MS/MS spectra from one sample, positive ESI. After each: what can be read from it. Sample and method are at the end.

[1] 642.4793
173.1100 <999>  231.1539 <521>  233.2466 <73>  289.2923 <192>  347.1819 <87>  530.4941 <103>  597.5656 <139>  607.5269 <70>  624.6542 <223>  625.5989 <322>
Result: Ion formula C32H68NO11+; adduct and structure open. A better scan would help confirm this. Some main peaks are unassigned, so the spectrum may be mixed. RT = 18.6 min

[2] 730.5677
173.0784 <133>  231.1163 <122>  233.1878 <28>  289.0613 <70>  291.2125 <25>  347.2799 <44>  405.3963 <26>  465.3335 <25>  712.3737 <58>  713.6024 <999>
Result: Tentative composition C37H80NO12+. A better scan would help confirm this. Some main peaks are unassigned, so the spectrum may be mixed. RT = 18.8 min

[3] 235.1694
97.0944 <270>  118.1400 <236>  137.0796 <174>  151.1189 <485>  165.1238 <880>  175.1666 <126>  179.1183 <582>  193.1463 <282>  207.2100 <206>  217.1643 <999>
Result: Ion formula C15H23O2+; adduct and structure open. A better scan would help confirm this. Some main peaks are unassigned, so the spectrum may be mixed. RT = 18.8 min

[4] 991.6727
478.4080 <151> [C26H56NO6+]  496.4106 <999> [C26H59NO5P+]  497.3553 <23>  510.4197 <77>  599.5018 <347>  932.7673 <12>  973.8101 <17>
Result: Ion formula C48H101N2O14P2+; adduct and structure open. A better scan would help confirm this. Estimated probability 0.97. RT = 19.4 min

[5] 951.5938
307.0944 <97> [C19H15O4+]  363.1789 <389> [C20H27O6+]  364.1846 <451>  365.1656 <167> [C25H21N2O+]  419.2785 <341> [C25H39O5+]  420.2446 <419>  421.2617 <220> [C30H33N2+]  475.3362 <510>  476.3584 <999> [C25H50NO7+]  477.3401 <500> [C25H49O8+]
Result: Tentative composition C54H83N2O12+. Estimated probability 0.61. RT = 19.6 min

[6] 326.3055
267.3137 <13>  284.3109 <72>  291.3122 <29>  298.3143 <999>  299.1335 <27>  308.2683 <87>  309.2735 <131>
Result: Tentative composition C20H40NO2+. A better scan would help confirm this. RT = 19.7 min

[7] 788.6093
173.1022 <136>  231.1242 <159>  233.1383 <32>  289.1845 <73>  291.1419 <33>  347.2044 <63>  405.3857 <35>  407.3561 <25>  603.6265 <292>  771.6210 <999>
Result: Tentative composition C40H86NO13+. A better scan would help confirm this. Some main peaks are unassigned, so the spectrum may be mixed. RT = 19.9 min

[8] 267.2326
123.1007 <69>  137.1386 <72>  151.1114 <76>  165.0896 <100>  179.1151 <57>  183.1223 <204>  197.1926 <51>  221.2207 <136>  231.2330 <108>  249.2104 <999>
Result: Ion formula C17H31O2+; adduct and structure open. A better scan would help confirm this. Some main peaks are unassigned, so the spectrum may be mixed. RT = 20.3 min

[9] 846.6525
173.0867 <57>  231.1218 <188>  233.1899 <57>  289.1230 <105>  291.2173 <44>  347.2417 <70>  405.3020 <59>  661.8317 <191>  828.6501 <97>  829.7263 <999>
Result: Tentative composition C43H92NO14+. A better scan would help confirm this. Some main peaks are unassigned, so the spectrum may be mixed. RT = 20.9 min

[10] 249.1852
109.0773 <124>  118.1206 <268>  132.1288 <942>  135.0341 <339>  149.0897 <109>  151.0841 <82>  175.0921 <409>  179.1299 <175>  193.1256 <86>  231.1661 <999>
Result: Ion formula C16H25O2+; adduct and structure open. A better scan would help confirm this. Some main peaks are unassigned, so the spectrum may be mixed. RT = 21.1 min

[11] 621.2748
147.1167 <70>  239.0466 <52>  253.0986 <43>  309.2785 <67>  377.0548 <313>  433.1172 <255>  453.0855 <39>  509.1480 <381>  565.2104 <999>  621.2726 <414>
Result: Mass differences fit C4H8 to 565.2104. Low-mass fragments fit 147.1167 C11H15+. RT = 21.7 min

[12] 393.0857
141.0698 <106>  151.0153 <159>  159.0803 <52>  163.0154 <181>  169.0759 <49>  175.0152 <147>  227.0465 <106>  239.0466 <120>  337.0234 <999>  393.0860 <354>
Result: Mass differences fit C4H8 to 337.0234. Low-mass fragments fit 141.0698 C11H9+. RT = 23.5 min

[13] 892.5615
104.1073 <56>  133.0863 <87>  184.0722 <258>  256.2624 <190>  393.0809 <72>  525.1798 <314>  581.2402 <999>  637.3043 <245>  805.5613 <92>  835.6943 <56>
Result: Low-mass fragments fit 133.0863 C6H13O3+, 104.1073 C5H14NO+. RT = 23.7 min

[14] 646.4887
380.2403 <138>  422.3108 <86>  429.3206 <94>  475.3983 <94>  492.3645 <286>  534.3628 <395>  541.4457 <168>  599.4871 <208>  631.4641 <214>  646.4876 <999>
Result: Formula candidates: C35H68NO9+ 0.39. RT = 24.0 min

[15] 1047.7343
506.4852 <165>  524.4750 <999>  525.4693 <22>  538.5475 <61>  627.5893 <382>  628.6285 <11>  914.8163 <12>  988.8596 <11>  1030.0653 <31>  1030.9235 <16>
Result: Ion formula C52H109N2O14P2+; adduct and structure open. A better scan would help confirm this. Some main peaks are unassigned, so the spectrum may be mixed. RT = 24.2 min

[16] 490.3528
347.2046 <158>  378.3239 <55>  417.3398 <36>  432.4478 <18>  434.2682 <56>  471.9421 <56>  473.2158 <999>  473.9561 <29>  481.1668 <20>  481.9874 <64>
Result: Tentative composition C29H48NO5+. A better scan would help confirm this. Some main peaks are unassigned, so the spectrum may be mixed. RT = 24.2 min

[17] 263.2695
95.0855 <39>  109.1011 <49> [C8H13+]  121.1008 <19>  123.1166 <48> [C9H15+]  132.1380 <999> [C7H18NO+]  137.0958 <17>  137.1321 <26>  146.1537 <17>  245.1529 <14>  245.2256 <67>
Result: Tentative composition C14H35N2O2+. Estimated probability 0.74. RT = 25.3 min

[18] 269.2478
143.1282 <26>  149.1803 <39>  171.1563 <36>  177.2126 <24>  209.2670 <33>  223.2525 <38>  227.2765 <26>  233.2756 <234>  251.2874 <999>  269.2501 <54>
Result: Tentative composition C17H33O2+. A better scan would help confirm this. Some main peaks are unassigned, so the spectrum may be mixed. RT = 25.5 min

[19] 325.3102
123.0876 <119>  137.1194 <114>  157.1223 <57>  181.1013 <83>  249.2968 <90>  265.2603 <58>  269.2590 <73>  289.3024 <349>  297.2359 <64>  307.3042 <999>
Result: Ion formula C21H41O2+; adduct and structure open. A better scan would help confirm this. RT = 26.2 min

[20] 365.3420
109.0152 <58>  123.0717 <160>  165.1289 <70>  191.1285 <71>  205.1453 <67>  233.2302 <57>  305.2195 <64>  307.2921 <182>  329.2965 <156>  347.3312 <999> [C24H43O+]
Result: Likely formula C24H44O2 ([M+H]+, ion C24H45O2+). Estimated probability 0.72. RT = 26.3 min.
Possible structures for C24H44O2 [M+H]+ (probability): tCFA15, CC1=C(CCCCCCCCCCCCCCCO)C(C)(C)CCC1=O (0.10); other (0.90)

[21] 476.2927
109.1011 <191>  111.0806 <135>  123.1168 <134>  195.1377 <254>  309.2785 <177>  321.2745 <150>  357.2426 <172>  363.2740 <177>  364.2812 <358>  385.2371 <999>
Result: Low-mass fragments fit 123.1168 C9H15+, 109.1011 C8H13+. RT = 27.0 min

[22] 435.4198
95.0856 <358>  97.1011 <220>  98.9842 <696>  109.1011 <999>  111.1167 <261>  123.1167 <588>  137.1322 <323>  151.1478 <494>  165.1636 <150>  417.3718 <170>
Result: Low-mass fragments fit 165.1636 C12H21+, 151.1478 C11H19+, 137.1322 C10H17+, 123.1167 C9H15+, 111.1167 C8H15+, 109.1011 C8H13+, 97.1011 C7H13+, 95.0856 C7H11+. RT = 27.7 min

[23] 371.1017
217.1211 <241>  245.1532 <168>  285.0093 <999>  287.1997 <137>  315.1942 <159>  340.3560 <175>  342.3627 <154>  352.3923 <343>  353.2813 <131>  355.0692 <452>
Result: Unassigned. RT = 29.2 min

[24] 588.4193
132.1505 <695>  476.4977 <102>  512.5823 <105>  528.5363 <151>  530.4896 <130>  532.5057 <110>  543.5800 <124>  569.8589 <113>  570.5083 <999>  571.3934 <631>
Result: Mass differences fit NH3 to 571.3934. Low-mass fragments fit 132.1505 C6H18N3+. RT = 30.1 min

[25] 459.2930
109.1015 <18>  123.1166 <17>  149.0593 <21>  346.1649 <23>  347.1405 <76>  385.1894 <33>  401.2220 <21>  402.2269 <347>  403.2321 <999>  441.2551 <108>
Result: Mass differences fit C4H8 to 403.2321. Formula candidates: C24H43O8+ 0.17. RT = 30.1 min

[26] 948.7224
97.1011 <117> [C7H13+]  103.0380 <39>  111.1169 <48> [C8H15+]  117.0907 <202> [C6H13O2+]  131.0701 <48> [C6H11O3+]  133.0857 <999> [C6H13O3+]  177.1113 <161> [C8H17O4+]  227.1994 <74> [C14H27O2+]  255.2325 <52> [C16H31O2+]  671.2537 <36>
Result: Likely formula C48H98O16 ([M+NH4]+, ion C48H102NO16+). Likely class: Organooxygen compounds. Estimated probability 0.90. RT = 30.2 min.
Possible structures for C48H98O16 [M+NH4]+ (probability): CCCCCCCCCCCCCCCCCCOCCOCCOCCOCCOCCOCCOCCOCCOCCOCCOCCOCCOCCOCCOCCO (0.60); other (0.40)

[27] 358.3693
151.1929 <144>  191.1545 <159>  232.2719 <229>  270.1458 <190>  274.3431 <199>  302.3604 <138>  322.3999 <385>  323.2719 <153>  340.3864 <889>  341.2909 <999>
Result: Tentative composition C22H48NO2+. A better scan would help confirm this. RT = 30.2 min

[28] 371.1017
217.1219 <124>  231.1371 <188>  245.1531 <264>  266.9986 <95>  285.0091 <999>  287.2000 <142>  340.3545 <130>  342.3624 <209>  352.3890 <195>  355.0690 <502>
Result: No confident match or formula. RT = 30.3 min

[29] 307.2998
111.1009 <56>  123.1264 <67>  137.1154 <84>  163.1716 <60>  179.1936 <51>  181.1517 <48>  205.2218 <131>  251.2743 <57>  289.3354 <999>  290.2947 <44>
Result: Tentative composition C21H39O+. Another ion of the same compound would help confirm this. Some main peaks are unassigned, so the spectrum may be mixed. RT = 30.6 min

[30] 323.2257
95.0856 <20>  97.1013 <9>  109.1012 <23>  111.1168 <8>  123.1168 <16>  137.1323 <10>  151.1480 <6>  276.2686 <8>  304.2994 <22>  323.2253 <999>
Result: Low-mass fragments fit 151.1480 C11H19+, 137.1323 C10H17+, 123.1168 C9H15+, 111.1168 C8H15+, 109.1012 C8H13+, 97.1013 C7H13+, 95.0856 C7H11+. RT = 31.3 min

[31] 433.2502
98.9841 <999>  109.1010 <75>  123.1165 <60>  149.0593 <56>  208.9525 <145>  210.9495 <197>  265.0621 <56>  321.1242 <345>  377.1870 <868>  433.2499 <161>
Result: Mass differences fit C4H8 to 377.1870. Low-mass fragments fit 123.1165 C9H15+, 109.1010 C8H13+. Formula candidates: C25H38O4P+ 0.11. RT = 31.6 min

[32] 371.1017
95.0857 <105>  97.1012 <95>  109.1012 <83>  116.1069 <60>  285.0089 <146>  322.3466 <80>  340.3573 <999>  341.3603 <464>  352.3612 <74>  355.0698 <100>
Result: Low-mass fragments fit 109.1012 C8H13+, 97.1012 C7H13+, 95.0857 C7H11+. RT = 32.6 min

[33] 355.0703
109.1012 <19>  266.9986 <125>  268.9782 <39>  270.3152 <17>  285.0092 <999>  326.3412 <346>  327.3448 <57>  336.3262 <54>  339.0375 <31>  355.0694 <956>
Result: Likely siloxane background ion. Estimated probability 0.95. RT = 32.6 min

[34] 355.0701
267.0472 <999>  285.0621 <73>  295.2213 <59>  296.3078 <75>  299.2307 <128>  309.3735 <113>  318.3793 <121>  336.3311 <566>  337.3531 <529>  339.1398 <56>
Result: Likely siloxane background ion. A better scan would help confirm this. Estimated probability 0.93. RT = 33.7 min

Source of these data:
Source: Homo sapiens
Instrument: LTQ Orbitrap Velos
Study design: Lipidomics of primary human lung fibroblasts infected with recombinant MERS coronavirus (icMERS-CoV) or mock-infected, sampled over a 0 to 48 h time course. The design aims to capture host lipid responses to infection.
Material: primary lung fibroblasts
Method: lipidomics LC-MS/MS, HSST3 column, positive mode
Treatment: icMERS-CoV infection
Time: 36 h
Data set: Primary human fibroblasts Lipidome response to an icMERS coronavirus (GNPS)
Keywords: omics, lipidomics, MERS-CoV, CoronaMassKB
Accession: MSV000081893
